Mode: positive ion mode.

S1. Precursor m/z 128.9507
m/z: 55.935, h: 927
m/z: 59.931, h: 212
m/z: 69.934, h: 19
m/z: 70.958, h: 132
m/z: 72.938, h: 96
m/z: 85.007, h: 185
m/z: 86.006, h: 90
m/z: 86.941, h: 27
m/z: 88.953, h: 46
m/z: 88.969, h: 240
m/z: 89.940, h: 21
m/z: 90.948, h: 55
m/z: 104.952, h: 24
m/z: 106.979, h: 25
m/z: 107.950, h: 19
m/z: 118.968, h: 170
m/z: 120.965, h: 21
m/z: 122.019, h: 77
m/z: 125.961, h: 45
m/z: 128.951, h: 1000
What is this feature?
Likely inorganic or metal-containing ion. Confidence 0.80. RT = 394 s

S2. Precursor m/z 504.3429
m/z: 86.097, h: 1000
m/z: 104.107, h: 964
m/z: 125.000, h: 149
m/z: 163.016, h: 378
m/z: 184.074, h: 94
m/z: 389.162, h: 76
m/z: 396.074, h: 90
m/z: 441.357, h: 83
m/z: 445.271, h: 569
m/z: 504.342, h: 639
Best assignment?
A weak lead: LPC O-16:0, C24H52NO6P, [M+Na]+. Confidence 0.61. RT = 382 s.
Peak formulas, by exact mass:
- 86.097 = C5H12N+
- 104.107 = C5H14NO+
- 504.342 = precursor

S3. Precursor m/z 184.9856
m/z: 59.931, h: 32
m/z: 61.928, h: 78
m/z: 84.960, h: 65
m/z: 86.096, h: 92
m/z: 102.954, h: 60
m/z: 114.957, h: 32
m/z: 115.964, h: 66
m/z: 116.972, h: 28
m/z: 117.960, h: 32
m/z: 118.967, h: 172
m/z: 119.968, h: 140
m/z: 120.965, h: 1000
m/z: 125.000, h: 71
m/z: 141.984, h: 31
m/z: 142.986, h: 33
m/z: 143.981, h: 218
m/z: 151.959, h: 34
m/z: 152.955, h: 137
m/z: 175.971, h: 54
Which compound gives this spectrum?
Likely inorganic or metal-containing ion. Confidence 0.80. RT = 402 s

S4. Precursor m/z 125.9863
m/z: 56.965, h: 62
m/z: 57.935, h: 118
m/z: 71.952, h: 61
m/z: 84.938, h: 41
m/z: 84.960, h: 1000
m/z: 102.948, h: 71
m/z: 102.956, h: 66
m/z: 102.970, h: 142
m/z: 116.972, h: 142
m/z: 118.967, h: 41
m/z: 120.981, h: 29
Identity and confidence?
Likely inorganic or metal-containing ion. Confidence 0.80. RT = 391 s

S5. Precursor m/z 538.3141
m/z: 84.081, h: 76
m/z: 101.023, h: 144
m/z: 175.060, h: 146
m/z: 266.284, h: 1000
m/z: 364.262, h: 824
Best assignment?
Likely the lipid PE 20:1;O (C25H48NO9P, [M+H]+). This scan alone may not settle the call. Confidence 0.75. RT = 389 s.
Peak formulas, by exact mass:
- 84.081 = C5H10N+
- 101.023 = C4H5O3+
- 175.060 = C7H11O5+
- 266.284 = C18H36N+
- 364.262 = C18H39NO4P+

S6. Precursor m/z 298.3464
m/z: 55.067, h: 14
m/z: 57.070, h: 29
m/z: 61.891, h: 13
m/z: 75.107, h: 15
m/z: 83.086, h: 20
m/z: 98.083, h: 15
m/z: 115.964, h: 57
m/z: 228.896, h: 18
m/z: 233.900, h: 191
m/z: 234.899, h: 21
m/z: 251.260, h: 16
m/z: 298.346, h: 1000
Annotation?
The ion is C20H44N+. This scan alone may not settle the call. RT = 395 s

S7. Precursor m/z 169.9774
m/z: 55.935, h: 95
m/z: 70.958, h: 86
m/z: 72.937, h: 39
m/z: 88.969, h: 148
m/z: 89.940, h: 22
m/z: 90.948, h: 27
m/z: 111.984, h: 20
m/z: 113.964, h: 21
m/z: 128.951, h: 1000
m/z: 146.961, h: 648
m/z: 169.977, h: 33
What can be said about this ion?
Likely inorganic or metal-containing ion. Confidence 0.80. RT = 389 s

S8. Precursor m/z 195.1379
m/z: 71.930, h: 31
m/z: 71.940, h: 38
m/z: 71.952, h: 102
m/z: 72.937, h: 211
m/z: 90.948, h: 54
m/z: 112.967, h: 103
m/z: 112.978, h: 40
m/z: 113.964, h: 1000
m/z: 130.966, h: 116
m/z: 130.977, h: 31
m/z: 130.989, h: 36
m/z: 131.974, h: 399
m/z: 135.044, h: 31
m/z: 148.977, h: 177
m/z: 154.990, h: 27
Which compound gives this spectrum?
Ion C12H19O2+, likely [M+H]+ of C12H18O2; structure open. Much of the strong signal is not assigned to this ion. RT = 399 s

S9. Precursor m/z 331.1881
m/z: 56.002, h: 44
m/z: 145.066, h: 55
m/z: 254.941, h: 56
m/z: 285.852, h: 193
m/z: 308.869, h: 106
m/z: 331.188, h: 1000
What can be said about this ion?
Tentative composition C18H28NaO4+. RT = 383 s

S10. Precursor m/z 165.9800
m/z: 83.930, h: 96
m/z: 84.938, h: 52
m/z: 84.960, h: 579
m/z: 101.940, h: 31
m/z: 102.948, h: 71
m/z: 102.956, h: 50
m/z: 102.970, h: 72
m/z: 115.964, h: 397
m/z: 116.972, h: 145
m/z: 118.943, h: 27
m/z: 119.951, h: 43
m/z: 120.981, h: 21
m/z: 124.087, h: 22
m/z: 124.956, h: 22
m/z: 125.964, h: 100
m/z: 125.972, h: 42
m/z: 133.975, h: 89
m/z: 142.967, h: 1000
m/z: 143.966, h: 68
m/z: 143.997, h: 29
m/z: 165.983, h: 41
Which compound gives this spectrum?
Likely inorganic or metal-containing ion. Confidence 0.80. RT = 394 s

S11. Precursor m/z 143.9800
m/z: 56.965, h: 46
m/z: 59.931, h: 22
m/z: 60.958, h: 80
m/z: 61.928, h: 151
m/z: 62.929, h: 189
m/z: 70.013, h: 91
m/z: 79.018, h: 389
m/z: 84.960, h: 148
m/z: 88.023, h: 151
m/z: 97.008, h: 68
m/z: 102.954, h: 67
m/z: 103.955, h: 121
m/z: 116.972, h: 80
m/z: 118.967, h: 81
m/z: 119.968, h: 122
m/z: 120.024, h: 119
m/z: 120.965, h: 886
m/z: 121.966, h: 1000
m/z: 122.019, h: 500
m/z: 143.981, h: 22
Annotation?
Likely inorganic or metal-containing ion. Confidence 0.80. RT = 400 s

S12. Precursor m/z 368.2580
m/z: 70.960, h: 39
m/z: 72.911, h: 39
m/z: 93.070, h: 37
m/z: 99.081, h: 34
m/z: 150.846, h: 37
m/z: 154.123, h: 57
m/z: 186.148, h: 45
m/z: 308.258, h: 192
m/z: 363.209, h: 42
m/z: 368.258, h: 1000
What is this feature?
Tentative composition C24H34NO2+. RT = 392 s

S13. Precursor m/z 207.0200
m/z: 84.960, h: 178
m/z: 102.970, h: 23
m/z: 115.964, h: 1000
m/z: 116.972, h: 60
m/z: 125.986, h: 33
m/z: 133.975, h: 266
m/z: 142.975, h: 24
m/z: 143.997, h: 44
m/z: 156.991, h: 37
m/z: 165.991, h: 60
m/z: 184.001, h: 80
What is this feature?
Likely inorganic or metal-containing ion. Confidence 0.80. RT = 384 s

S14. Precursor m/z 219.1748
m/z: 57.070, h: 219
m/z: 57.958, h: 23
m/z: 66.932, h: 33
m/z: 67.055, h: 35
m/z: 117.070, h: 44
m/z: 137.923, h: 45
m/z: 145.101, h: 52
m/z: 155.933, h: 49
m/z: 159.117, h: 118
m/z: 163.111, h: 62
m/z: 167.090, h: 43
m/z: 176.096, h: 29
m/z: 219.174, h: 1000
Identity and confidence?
Tentative composition C15H23O+. Confidence 0.78. RT = 393 s.
Peak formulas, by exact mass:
- 57.070 = C4H9+
- 67.055 = C5H7+
- 117.070 = C9H9+
- 145.101 = C11H13+ (loss of C4H10O)
- 159.117 = C12H15+ (loss of C3H8O)
- 163.111 = C11H15O+ (loss of C4H8)
- 219.174 = precursor

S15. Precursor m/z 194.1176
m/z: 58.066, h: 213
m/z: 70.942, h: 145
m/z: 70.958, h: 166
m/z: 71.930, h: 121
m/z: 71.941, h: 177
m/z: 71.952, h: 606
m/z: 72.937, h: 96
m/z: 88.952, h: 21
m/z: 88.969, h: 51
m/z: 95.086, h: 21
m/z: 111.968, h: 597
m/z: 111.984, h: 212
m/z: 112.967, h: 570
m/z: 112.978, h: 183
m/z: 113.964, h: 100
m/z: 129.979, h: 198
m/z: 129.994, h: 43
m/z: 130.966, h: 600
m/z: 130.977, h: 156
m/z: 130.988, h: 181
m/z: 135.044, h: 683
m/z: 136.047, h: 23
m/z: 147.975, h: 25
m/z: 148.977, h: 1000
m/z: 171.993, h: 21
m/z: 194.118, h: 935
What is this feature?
The ion is C11H16NO2+. Much of the strong signal is not assigned to this ion. RT = 389 s

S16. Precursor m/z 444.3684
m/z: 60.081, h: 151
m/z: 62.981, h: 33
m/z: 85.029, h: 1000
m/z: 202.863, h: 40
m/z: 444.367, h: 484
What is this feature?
Likely the lipid CAR 18:0;O (C25H49NO5, [M+H]+). Confidence 0.78. RT = 392 s.
Peak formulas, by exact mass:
- 60.081 = C3H10N+
- 85.029 = C4H5O2+
- 444.367 = precursor

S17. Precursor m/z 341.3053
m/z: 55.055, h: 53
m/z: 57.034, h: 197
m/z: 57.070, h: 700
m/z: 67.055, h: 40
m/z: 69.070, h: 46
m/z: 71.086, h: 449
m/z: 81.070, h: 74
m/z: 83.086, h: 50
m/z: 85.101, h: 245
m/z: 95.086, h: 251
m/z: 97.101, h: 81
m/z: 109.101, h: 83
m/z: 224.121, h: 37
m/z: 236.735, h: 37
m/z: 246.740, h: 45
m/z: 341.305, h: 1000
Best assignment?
Likely the lipid MG 18:0 (C21H42O4, [M+H-H2O]+). Confidence 0.81. RT = 398 s.
Peak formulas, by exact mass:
- 55.055 = C4H7+
- 57.034 = C3H5O+
- 57.070 = C4H9+
- 67.055 = C5H7+
- 69.070 = C5H9+
- 71.086 = C5H11+
- 81.070 = C6H9+
- 83.086 = C6H11+
- 85.101 = C6H13+
- 95.086 = C7H11+
- 97.101 = C7H13+
- 109.101 = C8H13+
- 341.305 = precursor

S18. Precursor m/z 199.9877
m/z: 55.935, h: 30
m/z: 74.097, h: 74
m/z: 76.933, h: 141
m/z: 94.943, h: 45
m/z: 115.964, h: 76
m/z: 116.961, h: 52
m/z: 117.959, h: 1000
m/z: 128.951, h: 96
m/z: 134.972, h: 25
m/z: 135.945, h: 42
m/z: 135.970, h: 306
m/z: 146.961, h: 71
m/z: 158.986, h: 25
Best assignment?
Likely inorganic or metal-containing ion. Confidence 0.80. RT = 381 s

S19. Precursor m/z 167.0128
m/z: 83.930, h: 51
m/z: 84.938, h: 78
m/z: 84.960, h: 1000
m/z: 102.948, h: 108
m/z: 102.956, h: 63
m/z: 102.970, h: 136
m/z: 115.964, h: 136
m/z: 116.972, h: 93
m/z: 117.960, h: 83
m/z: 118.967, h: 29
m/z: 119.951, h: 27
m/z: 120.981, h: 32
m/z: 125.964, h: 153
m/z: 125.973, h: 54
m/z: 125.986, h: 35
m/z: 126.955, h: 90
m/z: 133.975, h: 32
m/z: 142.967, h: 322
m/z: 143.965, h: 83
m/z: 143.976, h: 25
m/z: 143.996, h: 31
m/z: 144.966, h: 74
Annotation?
Likely inorganic or metal-containing ion. Confidence 0.80. RT = 390 s

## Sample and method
Organism: Mus musculus
Mass spectrometer: Q Exactive
Study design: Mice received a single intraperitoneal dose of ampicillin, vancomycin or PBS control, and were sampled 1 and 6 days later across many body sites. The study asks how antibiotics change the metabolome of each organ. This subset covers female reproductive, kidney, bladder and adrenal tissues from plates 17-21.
Extract: methanol-water (1:1)
Sex: female
Method: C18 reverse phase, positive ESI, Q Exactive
Dataset: ABX 3D Mouse Plates 17-21
Keywords: Antibiotics, mouse models
